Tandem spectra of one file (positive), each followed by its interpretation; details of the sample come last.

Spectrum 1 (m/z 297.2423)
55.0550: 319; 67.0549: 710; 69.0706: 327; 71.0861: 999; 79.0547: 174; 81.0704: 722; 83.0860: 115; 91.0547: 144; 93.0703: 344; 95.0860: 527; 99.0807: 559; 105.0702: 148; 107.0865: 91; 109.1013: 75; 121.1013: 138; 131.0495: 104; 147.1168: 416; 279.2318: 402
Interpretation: A weak lead: FA 18:2;O, C18H32O3, [M+H]+. Collision energy 27.5.
Peak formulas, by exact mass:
  55.0550 C4H7+
  67.0549 C5H7+
  69.0706 C5H9+
  71.0861 C5H11+
  79.0547 C6H7+
  81.0704 C6H9+
  83.0860 C6H11+
  91.0547 C7H7+
  93.0703 C7H9+
  95.0860 C7H11+
  99.0807 C6H11O+
  105.0702 C8H9+
  107.0865 C8H11+
  109.1013 C8H13+
  121.1013 C9H13+
  147.1168 C11H15+
  279.2318 C18H31O2+ loss of H2O

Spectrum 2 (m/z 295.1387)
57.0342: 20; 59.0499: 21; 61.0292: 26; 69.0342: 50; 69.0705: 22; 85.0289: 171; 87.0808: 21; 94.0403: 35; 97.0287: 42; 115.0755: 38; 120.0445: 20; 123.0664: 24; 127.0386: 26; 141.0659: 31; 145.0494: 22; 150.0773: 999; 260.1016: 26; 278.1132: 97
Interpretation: C12H23O8+; most likely C12H22O8 as [M+H]+. No structure assigned. Some main peaks are unassigned, so the spectrum may be mixed. Collision energy 27.5.

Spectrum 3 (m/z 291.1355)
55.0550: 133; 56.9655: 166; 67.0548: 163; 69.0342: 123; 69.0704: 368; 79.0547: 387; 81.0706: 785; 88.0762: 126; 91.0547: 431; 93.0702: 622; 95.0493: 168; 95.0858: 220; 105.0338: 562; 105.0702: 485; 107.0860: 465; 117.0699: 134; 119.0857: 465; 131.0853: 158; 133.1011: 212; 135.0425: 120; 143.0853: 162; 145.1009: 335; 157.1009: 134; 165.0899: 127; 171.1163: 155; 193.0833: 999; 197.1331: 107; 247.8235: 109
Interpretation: By mass alone: 157.1009 C12H13+, 145.1009 C11H13+, 143.0853 C11H11+, 133.1011 C10H13+, 131.0853 C10H11+, 119.0857 C9H11+, 117.0699 C9H9+, 107.0860 C8H11+, 105.0702 C8H9+, 95.0858 C7H11+, 95.0493 C6H7O+, 93.0702 C7H9+, 91.0547 C7H7+, 88.0762 C4H10NO+, 81.0706 C6H9+, 79.0547 C6H7+, 69.0704 C5H9+, 67.0548 C5H7+. Commonly read as 91.0547 (benzyl or tropylium), though other structures fit. No confident formula. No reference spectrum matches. Collision energy 27.5.

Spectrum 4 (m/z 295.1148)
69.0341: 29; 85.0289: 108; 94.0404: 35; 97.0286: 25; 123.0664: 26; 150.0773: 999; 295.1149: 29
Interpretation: C11H15N6O4+; most likely C11H14N6O4 as [M+H]+. No structure assigned. Collision energy 27.5.
Chance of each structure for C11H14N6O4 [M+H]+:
  CNc1ncnc2c1ncn2C1OC(C(N)=O)C(O)C1O, p=0.27
  CNc1ncnc2c1ncn2C1OC(CN=O)C(O)C1O (in silico), p=0.03
  none of these, p=0.70
Peak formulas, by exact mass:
  85.0289 C4H5O2+
  295.1149 C11H15N6O4+ precursor

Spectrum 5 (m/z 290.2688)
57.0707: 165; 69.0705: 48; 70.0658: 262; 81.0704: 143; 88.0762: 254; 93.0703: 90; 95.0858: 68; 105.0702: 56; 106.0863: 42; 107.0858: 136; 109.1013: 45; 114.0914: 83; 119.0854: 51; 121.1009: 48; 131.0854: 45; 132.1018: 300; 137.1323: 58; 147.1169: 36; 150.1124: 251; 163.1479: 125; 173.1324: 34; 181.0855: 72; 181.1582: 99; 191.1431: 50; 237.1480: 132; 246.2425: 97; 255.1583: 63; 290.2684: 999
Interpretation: Ion formula probably C16H36NO3+. Collision energy 27.5.
Chance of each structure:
  16-hydroxypalmitic acid, O=C(O)CCCCCCCCCCCCCCCO as [M+NH4]+, p=0.20
  2-[2-decan-2-yloxyethyl(2-hydroxyethyl)amino]ethanol, CCCCCCCCC(C)OCCN(CCO)CCO as [M+H]+, p=0.03
  none of these, p=0.77
Peak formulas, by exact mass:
  57.0707 C4H9+
  69.0705 C5H9+
  70.0658 C4H8N+
  81.0704 C6H9+
  88.0762 C4H10NO+
  93.0703 C7H9+
  95.0858 C7H11+
  105.0702 C8H9+
  106.0863 C4H12NO2+
  107.0858 C8H11+
  109.1013 C8H13+
  114.0914 C6H12NO+
  119.0854 C9H11+
  121.1009 C9H13+
  132.1018 C6H14NO2+
  137.1323 C10H17+
  147.1169 C11H15+
  150.1124 C6H16NO3+
  246.2425 C14H32NO2+ loss of C2H4O
  290.2684 C16H36NO3+ precursor

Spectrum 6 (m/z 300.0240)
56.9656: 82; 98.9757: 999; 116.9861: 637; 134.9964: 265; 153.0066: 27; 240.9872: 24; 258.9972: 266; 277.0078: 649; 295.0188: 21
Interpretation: Likely calcium adduct ion: CaC6H14NO10+. Collision energy 27.5.

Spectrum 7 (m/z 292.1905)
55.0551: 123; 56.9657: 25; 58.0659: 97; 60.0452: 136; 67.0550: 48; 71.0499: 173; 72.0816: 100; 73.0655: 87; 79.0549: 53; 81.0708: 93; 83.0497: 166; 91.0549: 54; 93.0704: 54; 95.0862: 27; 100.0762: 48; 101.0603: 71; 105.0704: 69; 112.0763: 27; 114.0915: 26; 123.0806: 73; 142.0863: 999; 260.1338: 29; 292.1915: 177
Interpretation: C17H26NO3+; most likely C17H25NO3 as [M+H]+. No structure assigned. Collision energy 27.5.
Chance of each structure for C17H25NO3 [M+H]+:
  Cyclizidine, CC(C=CC1CC1)=CC1C(O)C(C)(O)C2C3OC3CCN12, p=0.29
  Formosusin C, CC(C=CCCC(=O)N1CCCC1=O)=CC1CCCCO1, p=0.03
  none of these, p=0.68
Peak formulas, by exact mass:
  55.0551 C4H7+
  58.0659 C3H8N+
  60.0452 C2H6NO+
  67.0550 C5H7+
  71.0499 C4H7O+
  72.0816 C4H10N+
  73.0655 C4H9O+
  79.0549 C6H7+
  81.0708 C6H9+
  83.0497 C5H7O+
  91.0549 C7H7+
  93.0704 C7H9+
  100.0762 C5H10NO+
  101.0603 C5H9O2+
  105.0704 C8H9+
  123.0806 C8H11O+
  142.0863 C7H12NO2+
  292.1915 C17H26NO3+ precursor

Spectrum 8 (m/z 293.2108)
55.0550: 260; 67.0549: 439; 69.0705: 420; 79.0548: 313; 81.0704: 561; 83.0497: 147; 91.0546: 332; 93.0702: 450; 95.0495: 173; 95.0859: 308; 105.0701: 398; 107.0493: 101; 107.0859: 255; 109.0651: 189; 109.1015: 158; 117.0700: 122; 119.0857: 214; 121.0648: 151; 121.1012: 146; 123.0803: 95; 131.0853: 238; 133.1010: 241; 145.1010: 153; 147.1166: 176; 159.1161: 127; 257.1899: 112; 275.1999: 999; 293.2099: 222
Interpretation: Ion formula C18H29O3+; adduct and structure open. Collision energy 27.5.
Peak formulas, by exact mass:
  55.0550 C4H7+
  67.0549 C5H7+
  69.0705 C5H9+
  79.0548 C6H7+
  81.0704 C6H9+
  83.0497 C5H7O+
  91.0546 C7H7+
  93.0702 C7H9+
  95.0495 C6H7O+
  95.0859 C7H11+
  105.0701 C8H9+
  107.0493 C7H7O+
  107.0859 C8H11+
  109.0651 C7H9O+
  109.1015 C8H13+
  117.0700 C9H9+
  119.0857 C9H11+
  121.0648 C8H9O+
  121.1012 C9H13+
  123.0803 C8H11O+
  131.0853 C10H11+
  133.1010 C10H13+
  145.1010 C11H13+
  147.1166 C11H15+
  159.1161 C12H15+
  257.1899 C18H25O+ loss of 2 H2O
  293.2099 C18H29O3+ precursor

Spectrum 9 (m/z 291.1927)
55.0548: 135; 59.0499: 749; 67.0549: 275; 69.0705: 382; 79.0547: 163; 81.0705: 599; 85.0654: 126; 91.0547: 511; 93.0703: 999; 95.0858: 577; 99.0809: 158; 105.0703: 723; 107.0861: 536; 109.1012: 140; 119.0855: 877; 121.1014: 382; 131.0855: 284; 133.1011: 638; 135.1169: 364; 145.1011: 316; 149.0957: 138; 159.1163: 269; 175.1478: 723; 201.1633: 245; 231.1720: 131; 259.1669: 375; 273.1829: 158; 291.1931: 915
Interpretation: Neutral losses: H2O to 273.1829, CH4O to 259.1669, C2H4O2 to 231.1720. By mass alone: 135.1169 C10H15+, 121.1014 C9H13+, 109.1012 C8H13+, 107.0861 C8H11+, 99.0809 C6H11O+, 95.0858 C7H11+, 93.0703 C7H9+, 91.0547 C7H7+, 85.0654 C5H9O+, 81.0705 C6H9+, 79.0547 C6H7+, 69.0705 C5H9+, 55.0548 C4H7+. Commonly read as 91.0547 (benzyl or tropylium), though other structures fit. No confident formula. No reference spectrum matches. Collision energy 27.5.

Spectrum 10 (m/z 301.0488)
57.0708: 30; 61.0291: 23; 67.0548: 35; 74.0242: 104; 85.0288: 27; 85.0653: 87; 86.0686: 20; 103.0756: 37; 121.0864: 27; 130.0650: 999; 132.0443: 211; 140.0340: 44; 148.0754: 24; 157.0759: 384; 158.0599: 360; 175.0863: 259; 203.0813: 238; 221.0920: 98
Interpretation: Formula candidates: C11H13N2O6S+ (score 0.63, explains 91%); C14H10ClN4O2+ (score 0.36, explains 61%). Top candidate: [M+H]+ of C11H12N2O6S. Under C11H13N2O6S+: main product ions: 221.0920 C11H13N2O3+, 203.0813 C11H11N2O2+, 175.0863 C10H11N2O+, 158.0599 C10H8NO+, 157.0759 C10H9N2+, 140.0340 C6H6NO3+, 132.0443 C8H6NO+, 130.0650 C9H8N+, 85.0653 C5H9O+, 74.0242 C2H4NO2+. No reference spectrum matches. Collision energy 27.5.

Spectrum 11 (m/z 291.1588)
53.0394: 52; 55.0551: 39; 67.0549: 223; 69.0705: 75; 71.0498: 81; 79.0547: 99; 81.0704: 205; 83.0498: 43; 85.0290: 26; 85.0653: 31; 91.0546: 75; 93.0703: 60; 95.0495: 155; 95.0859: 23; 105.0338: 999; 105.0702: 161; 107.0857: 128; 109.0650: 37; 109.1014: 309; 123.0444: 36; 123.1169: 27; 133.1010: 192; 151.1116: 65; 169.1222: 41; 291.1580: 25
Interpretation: C17H23O4+; most likely C17H22O4 as [M+H]+. No structure assigned. Collision energy 27.5.
Chance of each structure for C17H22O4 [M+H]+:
  [(2S,3S,5S)-5-formyl-2-pentyloxolan-3-yl] benzoate, CCCCCC1OC(C=O)CC1OC(=O)c1ccccc1, p=0.06
  O=C1CCC(CCCCCCOC(=O)c2ccccc2)O1 (in silico), p=0.04
  CC(=CCCC1(C)OC1CO)COC(=O)c1ccccc1, p=0.04
  none of these, p=0.86
Peak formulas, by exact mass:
  53.0394 C4H5+
  67.0549 C5H7+
  69.0705 C5H9+
  71.0498 C4H7O+
  79.0547 C6H7+
  81.0704 C6H9+
  83.0498 C5H7O+
  91.0546 C7H7+
  93.0703 C7H9+
  95.0495 C6H7O+
  105.0338 C7H5O+
  105.0702 C8H9+
  107.0857 C8H11+
  109.1014 C8H13+
  133.1010 C10H13+
  151.1116 C10H15O+
  169.1222 C10H17O2+
  291.1580 C17H23O4+ precursor

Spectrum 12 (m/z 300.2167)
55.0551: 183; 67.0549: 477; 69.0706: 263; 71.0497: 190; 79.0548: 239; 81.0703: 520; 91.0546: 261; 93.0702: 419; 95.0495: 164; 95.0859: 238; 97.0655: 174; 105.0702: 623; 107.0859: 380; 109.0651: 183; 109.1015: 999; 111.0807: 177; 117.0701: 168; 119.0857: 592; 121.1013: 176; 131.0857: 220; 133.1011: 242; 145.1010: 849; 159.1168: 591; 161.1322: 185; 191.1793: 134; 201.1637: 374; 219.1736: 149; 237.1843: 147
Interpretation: C16H30NO4+; most likely C16H26O4 as [M+NH4]+. No structure assigned. Collision energy 27.5.
Peak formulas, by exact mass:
  55.0551 C4H7+
  67.0549 C5H7+
  69.0706 C5H9+
  71.0497 C4H7O+
  79.0548 C6H7+
  81.0703 C6H9+
  91.0546 C7H7+
  93.0702 C7H9+
  95.0495 C6H7O+
  95.0859 C7H11+
  97.0655 C6H9O+
  105.0702 C8H9+
  107.0859 C8H11+
  109.0651 C7H9O+
  109.1015 C8H13+
  111.0807 C7H11O+
  117.0701 C9H9+
  119.0857 C9H11+
  121.1013 C9H13+
  131.0857 C10H11+
  133.1011 C10H13+
  145.1010 C11H13+
  159.1168 C12H15+
  161.1322 C12H17+
  191.1793 C14H23+
  201.1637 C15H21+ loss of CH9NO4
  237.1843 C15H25O2+ loss of CH5NO2

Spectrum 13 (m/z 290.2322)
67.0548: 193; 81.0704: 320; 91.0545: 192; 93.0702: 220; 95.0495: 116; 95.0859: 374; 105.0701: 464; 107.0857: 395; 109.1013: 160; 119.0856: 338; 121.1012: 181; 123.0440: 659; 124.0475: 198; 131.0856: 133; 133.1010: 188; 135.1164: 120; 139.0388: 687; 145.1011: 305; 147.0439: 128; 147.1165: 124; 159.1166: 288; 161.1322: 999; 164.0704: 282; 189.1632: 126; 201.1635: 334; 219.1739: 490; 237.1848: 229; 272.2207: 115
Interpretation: C15H32NO4+; most likely C15H28O4 as [M+NH4]+. No structure assigned. Collision energy 27.5.
Peak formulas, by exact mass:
  67.0548 C5H7+
  81.0704 C6H9+
  91.0545 C7H7+
  93.0702 C7H9+
  95.0495 C6H7O+
  95.0859 C7H11+
  105.0701 C8H9+
  107.0857 C8H11+
  109.1013 C8H13+
  119.0856 C9H11+
  121.1012 C9H13+
  123.0440 C7H7O2+
  131.0856 C10H11+
  133.1010 C10H13+
  135.1164 C10H15+
  145.1011 C11H13+
  147.1165 C11H15+
  159.1166 C12H15+
  161.1322 C12H17+
  189.1632 C14H21+
  201.1635 C15H21+ loss of H11NO4
  219.1739 C15H23O+ loss of H9NO3
  237.1848 C15H25O2+ loss of 2 H2O + NH3

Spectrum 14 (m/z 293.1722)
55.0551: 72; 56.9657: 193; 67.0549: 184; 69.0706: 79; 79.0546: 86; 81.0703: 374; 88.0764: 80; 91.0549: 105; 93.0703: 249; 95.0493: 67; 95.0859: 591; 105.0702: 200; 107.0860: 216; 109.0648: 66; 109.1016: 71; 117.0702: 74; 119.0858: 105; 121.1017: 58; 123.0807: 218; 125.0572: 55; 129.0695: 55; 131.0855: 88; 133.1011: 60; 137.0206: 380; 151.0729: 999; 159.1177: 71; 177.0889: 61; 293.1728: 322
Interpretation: Ion formula probably C15H26NaO4+. Collision energy 27.5.
Peak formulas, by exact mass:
  55.0551 C4H7+
  67.0549 C5H7+
  69.0706 C5H9+
  79.0546 C6H7+
  81.0703 C6H9+
  91.0549 C7H7+
  93.0703 C7H9+
  95.0493 C6H7O+
  95.0859 C7H11+
  105.0702 C8H9+
  107.0860 C8H11+
  109.0648 C7H9O+
  109.1016 C8H13+
  117.0702 C9H9+
  119.0858 C9H11+
  121.1017 C9H13+
  123.0807 C8H11O+
  125.0572 C5H10NaO2+
  129.0695 C10H9+
  131.0855 C10H11+
  133.1011 C10H13+
  137.0206 C5H6NaO3+
  151.0729 C7H12NaO2+
  159.1177 C12H15+
  177.0889 C9H14NaO2+
  293.1728 C15H26NaO4+ precursor

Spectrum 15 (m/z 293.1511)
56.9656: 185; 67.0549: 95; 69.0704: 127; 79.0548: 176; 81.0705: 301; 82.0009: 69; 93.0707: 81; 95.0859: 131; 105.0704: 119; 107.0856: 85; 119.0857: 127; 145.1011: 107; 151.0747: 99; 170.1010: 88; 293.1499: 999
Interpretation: By mass alone: 145.1011 C11H13+, 119.0857 C9H11+, 107.0856 C8H11+, 105.0704 C8H9+, 95.0859 C7H11+, 81.0705 C6H9+, 79.0548 C6H7+, 69.0704 C5H9+, 67.0549 C5H7+. No confident formula. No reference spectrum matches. Collision energy 27.5.

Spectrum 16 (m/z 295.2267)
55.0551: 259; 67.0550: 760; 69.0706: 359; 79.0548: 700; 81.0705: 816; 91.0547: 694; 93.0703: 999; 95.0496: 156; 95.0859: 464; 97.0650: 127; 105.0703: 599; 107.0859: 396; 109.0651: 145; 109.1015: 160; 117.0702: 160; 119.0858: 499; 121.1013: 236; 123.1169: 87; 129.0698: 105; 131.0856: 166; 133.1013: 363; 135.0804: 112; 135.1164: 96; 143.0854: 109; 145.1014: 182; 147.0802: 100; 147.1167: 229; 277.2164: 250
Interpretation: C18H31O3+; most likely C18H30O3 as [M+H]+. No structure assigned. Collision energy 27.5.
Peak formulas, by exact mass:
  55.0551 C4H7+
  67.0550 C5H7+
  69.0706 C5H9+
  79.0548 C6H7+
  81.0705 C6H9+
  91.0547 C7H7+
  93.0703 C7H9+
  95.0496 C6H7O+
  95.0859 C7H11+
  97.0650 C6H9O+
  105.0703 C8H9+
  107.0859 C8H11+
  109.0651 C7H9O+
  109.1015 C8H13+
  117.0702 C9H9+
  119.0858 C9H11+
  121.1013 C9H13+
  123.1169 C9H15+
  129.0698 C10H9+
  131.0856 C10H11+
  133.1013 C10H13+
  135.0804 C9H11O+
  135.1164 C10H15+
  143.0854 C11H11+
  145.1014 C11H13+
  147.0802 C10H11O+
  147.1167 C11H15+
  277.2164 C18H29O2+ loss of H2O

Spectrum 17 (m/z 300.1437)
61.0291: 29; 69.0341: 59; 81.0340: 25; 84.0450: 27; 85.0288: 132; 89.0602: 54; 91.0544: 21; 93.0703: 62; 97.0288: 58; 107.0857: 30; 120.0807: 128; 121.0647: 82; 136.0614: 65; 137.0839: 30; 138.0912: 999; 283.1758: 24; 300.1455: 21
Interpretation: Ion formula probably C14H22NO6+. Collision energy 27.5.
Peak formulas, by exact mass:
  69.0341 C4H5O+
  85.0288 C4H5O2+
  89.0602 C4H9O2+
  93.0703 C7H9+
  97.0288 C5H5O2+
  120.0807 C8H10N+
  121.0647 C8H9O+
  136.0614 C4H10NO4+
  138.0912 C8H12NO+
  300.1455 C14H22NO6+ precursor

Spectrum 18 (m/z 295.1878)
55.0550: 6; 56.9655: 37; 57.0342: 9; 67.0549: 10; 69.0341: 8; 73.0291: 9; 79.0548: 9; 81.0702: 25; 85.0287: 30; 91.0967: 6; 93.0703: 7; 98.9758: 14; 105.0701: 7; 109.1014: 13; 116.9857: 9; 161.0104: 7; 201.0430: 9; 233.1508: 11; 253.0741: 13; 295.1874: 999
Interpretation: By mass alone: 109.1014 C8H13+, 93.0703 C7H9+, 85.0287 C4H5O2+, 81.0702 C6H9+, 79.0548 C6H7+, 69.0341 C4H5O+, 67.0549 C5H7+. No confident formula. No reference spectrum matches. Collision energy 27.5.

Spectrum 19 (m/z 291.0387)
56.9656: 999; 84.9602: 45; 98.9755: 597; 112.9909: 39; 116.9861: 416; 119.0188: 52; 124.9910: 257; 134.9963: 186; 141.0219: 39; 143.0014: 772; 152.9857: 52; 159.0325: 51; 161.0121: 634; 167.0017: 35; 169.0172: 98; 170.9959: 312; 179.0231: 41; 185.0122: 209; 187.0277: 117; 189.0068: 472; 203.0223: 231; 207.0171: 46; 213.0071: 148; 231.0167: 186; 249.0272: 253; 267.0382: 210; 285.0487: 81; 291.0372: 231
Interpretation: Likely calcium adduct ion: CaC9H15O8+. Collision energy 27.5.

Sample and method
Source given for the study: Illicium henryi
Instrument: Q Exactive
Project: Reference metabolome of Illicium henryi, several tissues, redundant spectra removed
